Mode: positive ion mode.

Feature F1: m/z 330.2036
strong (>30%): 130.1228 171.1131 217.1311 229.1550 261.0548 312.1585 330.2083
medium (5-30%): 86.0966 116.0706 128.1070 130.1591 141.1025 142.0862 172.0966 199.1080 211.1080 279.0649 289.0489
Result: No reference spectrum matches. Formula: undetermined. By mass alone: 171.1131 C8H15N2O2+, 141.1025 C7H13N2O+, 130.1591 C8H20N+, 130.1228 C7H16NO+, 116.0706 C5H10NO2+, 86.0966 C5H12N+. Often a marker: 86.0966 (leucine or isoleucine immonium); isomers are possible. tR 1.5 min.

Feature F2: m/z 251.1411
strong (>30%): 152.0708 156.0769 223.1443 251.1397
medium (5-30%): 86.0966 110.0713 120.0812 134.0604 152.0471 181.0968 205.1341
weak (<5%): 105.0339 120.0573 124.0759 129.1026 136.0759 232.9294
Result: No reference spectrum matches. Formula: undetermined. By mass alone: 152.0708 C8H10NO2+, 120.0812 C8H10N+, 86.0966 C5H12N+. Often a marker: 120.0812 (phenylalanine immonium), 86.0966 (leucine or isoleucine immonium); isomers are possible. tR 1.5 min.

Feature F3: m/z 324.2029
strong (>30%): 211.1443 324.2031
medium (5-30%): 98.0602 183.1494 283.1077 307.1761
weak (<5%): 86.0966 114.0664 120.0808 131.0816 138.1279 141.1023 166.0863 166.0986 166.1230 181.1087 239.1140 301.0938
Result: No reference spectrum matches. Candidate ion formulas, none certain: C15H26N5O3+, score 0.83. Top candidate: [M+H]+ of C15H25N5O3. Under C15H26N5O3+: fragments: 307.1761 C15H23N4O3+, 211.1443 C11H19N2O2+, 183.1494 C10H19N2O+, 181.1087 C8H13N4O+, 166.1230 C10H16NO+, 166.0863 C9H12NO2+, 131.0816 C5H11N2O2+, 120.0808 C8H10N+, 114.0664 C4H8N3O+, 98.0602 C5H8NO+, 86.0966 C5H12N+. Losses from the precursor: NH3 to 307.1761. tR 1.5 min.

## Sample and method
Sample origin: Amycolatopsis
MS platform: Q-Exactive
Study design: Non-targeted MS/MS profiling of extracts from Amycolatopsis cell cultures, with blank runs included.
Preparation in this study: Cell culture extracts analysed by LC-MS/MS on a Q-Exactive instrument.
Sample: material: cell culture extract; method: Q-Exactive LC-MS/MS
Title: Amycolatopsis Extracts
Accession: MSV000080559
